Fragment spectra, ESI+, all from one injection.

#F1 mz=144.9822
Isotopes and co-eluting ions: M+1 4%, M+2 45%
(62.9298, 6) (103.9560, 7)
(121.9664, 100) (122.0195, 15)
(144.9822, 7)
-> Reads as inorganic or metal-containing ion. It comes off at 6.6 min. Energy setting: 20.

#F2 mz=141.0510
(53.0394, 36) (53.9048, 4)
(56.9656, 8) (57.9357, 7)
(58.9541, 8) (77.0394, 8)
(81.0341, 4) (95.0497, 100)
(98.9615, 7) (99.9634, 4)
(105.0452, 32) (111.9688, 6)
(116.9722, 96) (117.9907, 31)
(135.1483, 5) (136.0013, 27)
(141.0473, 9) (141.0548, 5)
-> No annotation. The spectrum may be mixed. It comes off at 6.1 min. Energy setting: 20.

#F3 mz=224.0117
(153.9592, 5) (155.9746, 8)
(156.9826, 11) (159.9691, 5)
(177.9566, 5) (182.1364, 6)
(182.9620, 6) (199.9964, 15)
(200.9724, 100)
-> Reads as inorganic or metal-containing ion. The spectrum may be mixed. It comes off at 6.9 min. Energy setting: 20.

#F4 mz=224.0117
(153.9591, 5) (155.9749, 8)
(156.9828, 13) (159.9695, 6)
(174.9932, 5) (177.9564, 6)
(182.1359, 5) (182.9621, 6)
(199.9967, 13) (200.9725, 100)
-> Reads as inorganic or metal-containing ion. The spectrum may be mixed. It comes off at 6.3 min. Energy setting: 20.

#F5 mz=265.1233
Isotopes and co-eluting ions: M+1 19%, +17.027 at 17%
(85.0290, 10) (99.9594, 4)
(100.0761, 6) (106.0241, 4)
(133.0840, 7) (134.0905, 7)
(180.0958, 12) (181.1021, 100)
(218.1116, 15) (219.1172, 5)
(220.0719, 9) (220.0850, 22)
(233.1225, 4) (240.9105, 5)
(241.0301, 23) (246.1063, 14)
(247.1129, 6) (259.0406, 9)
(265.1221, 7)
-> Ranked ion formulas (unconfirmed): C13H22NaO2S+ 0.10. It comes off at 6.6 min. Energy setting: 20.

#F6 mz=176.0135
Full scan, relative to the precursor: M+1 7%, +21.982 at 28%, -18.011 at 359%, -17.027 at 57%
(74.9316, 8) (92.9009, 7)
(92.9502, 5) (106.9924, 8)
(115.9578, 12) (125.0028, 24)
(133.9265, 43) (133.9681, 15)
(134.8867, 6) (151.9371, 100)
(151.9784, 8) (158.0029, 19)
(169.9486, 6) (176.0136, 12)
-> Reads as inorganic or metal-containing ion. It comes off at 6.4 min. Energy setting: 20.

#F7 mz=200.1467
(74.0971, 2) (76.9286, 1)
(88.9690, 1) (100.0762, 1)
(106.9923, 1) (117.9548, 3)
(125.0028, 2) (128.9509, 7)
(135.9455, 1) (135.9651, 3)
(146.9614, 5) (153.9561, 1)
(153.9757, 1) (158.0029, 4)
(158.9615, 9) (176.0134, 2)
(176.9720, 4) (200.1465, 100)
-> Unknown. The spectrum may be mixed. It comes off at 6.1 min. Energy setting: 20.

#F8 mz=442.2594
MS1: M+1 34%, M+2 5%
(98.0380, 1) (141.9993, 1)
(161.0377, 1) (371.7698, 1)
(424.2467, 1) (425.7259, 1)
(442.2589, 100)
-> The ion is C26H36NO5+. A better scan would help confirm this. It comes off at 5.9 min. Energy setting: 20.

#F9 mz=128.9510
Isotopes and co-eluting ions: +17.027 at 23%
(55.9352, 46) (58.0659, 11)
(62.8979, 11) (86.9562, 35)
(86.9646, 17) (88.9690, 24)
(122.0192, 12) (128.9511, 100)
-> Reads as inorganic or metal-containing ion. It comes off at 6.1 min. Energy setting: 20.

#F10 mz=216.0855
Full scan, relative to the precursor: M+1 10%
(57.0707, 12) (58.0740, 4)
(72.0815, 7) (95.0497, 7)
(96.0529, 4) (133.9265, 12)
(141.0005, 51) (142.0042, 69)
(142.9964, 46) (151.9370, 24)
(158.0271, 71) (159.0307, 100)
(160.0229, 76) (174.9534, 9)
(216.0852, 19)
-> Losses from the precursor: C4H8 to 160.0229. It comes off at 7.0 min. Energy setting: 20.

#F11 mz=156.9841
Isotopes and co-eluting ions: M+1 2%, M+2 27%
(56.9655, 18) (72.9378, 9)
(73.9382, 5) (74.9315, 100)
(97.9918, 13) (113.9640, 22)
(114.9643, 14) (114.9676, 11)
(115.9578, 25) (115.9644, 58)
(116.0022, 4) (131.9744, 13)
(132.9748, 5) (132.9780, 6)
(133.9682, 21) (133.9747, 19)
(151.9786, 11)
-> Reads as inorganic or metal-containing ion. It comes off at 6.5 min. Energy setting: 20.

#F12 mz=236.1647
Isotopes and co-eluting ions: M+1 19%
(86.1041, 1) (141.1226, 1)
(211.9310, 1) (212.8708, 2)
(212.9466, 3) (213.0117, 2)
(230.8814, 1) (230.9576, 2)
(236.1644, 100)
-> Best ion formula, uncertain: C14H22NO2+. It comes off at 6.2 min. Energy setting: 20.

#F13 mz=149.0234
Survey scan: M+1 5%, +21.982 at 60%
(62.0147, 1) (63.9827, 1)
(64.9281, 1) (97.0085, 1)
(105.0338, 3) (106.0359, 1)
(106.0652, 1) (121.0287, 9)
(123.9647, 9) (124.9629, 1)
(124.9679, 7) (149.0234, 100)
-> Best ion formula, uncertain: C8H5O3+. It comes off at 6.6 min. Energy setting: 20.

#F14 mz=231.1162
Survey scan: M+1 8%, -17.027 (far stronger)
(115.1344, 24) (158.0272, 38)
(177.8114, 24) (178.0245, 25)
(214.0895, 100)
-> Best ion formula, uncertain: C10H19N2O2S+. It comes off at 6.5 min. Energy setting: 20.
Peaks:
214.0895 C10H16NO2S+ (NH3 lost)
158.0272 C6H8NO2S+ (C4H11N lost)

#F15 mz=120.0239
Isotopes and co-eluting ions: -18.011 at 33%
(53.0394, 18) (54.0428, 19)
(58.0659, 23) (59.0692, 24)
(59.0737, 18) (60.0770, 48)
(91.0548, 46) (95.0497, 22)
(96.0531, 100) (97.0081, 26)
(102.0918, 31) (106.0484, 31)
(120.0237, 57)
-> Not annotated. It comes off at 5.7 min. Energy setting: 20.

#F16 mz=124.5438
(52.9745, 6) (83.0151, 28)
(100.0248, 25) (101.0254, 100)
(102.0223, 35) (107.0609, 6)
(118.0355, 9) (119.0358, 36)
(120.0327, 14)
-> No annotation. The spectrum may be mixed. It comes off at 6.9 min. Energy setting: 20.

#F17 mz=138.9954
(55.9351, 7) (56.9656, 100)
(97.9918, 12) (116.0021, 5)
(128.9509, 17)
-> Reads as inorganic or metal-containing ion. The spectrum may be mixed. It comes off at 6.5 min. Energy setting: 20.

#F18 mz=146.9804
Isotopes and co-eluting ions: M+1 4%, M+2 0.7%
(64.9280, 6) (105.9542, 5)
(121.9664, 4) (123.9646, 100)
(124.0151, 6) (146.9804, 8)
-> Reads as inorganic or metal-containing ion. A better scan would help confirm this. It comes off at 5.8 min. Energy setting: 20.

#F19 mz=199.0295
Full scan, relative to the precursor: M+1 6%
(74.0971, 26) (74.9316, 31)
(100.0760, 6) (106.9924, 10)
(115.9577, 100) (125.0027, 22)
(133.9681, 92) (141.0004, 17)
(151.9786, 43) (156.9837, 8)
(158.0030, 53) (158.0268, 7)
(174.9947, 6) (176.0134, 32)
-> No annotation. It comes off at 6.5 min. Energy setting: 20.

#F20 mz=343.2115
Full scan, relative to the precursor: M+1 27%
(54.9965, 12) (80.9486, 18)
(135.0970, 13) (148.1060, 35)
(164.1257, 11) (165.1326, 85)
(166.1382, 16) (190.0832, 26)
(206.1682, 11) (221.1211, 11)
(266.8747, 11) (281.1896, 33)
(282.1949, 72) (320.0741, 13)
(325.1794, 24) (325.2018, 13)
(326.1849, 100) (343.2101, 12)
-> Losses from the precursor: NH3 to 326.1849, H2O to 325.2018. It comes off at 6.7 min. Energy setting: 20.

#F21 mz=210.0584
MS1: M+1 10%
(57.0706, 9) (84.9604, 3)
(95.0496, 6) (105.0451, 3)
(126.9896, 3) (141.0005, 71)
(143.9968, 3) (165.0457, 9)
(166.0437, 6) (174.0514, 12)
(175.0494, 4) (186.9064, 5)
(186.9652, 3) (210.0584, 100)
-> The ion is C10H12NO2S+. Likely class: Benzene and substituted derivatives. A better scan would help confirm this. It comes off at 6.0 min. Energy setting: 20.
Peaks:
210.0584 precursor
141.0005 C6H5O2S+ (C4H7N lost)
95.0496 C6H7O+
57.0706 C4H9+

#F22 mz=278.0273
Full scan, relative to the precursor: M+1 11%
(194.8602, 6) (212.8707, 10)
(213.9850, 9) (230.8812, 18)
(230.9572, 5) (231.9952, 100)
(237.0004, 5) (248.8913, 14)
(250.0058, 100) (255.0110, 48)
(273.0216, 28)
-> Reads as metal adduct ion. It comes off at 6.1 min. Energy setting: 20.

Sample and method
Instrument: Thermo Q Exactive HF hybrid Orbitrap
Run type: pooled QC
Sample metadata: material: Phytoplankton
Data set: Kīlauea lava fuels phytoplankton bloom in the North Pacific Ocean - study of particulate metabolites
Accession: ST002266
